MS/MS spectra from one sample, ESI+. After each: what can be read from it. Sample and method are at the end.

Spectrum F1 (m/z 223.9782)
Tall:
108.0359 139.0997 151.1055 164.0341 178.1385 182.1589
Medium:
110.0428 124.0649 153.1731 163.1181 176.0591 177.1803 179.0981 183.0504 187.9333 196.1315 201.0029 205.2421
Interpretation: Reads as inorganic or metal-containing ion. This scan alone may not settle the call. (p = 0.78). Observed at 5185 s.

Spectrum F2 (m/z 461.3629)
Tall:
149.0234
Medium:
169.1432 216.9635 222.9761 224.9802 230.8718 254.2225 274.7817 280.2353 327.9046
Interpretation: Ion formula probably C29H49O4+. (p = 0.63). Observed at 5191 s.
Chance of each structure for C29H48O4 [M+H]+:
  1-O-decyl 2-O-undecyl benzene-1,2-dicarboxylate, CCCCCCCCCCCOC(=O)c1ccccc1C(=O)OCCCCCCCCCC: 0.27
  1-O-decyl 2-O-(9-methyldecyl) benzene-1,2-dicarboxylate, CCCCCCCCCCOC(=O)c1ccccc1C(=O)OCCCCCCCCC(C)C: 0.06
  2-O-(8-methylnonyl) 1-O-undecyl benzene-1,2-dicarboxylate, CCCCCCCCCCCOC(=O)c1ccccc1C(=O)OCCCCCCCC(C)C: 0.03
  none of these: 0.64
Peak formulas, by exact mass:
  149.0234 C8H5O3+

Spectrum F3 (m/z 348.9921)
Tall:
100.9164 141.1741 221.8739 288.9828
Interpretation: Reads as inorganic or metal-containing ion. (p = 0.65). Observed at 5180 s.

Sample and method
Source: Homo sapiens
Mass spectrometer: LTQ Orbitrap Velos
Run details: treatment: mock infection (no virus); time: 0 h; material: primary lung fibroblasts; method: lipidomics LC-MS/MS, positive mode, HSS T3, LTQ Orbitrap Velos
Dataset: Primary human fibroblasts lipidome response to an icMERS coronavirus
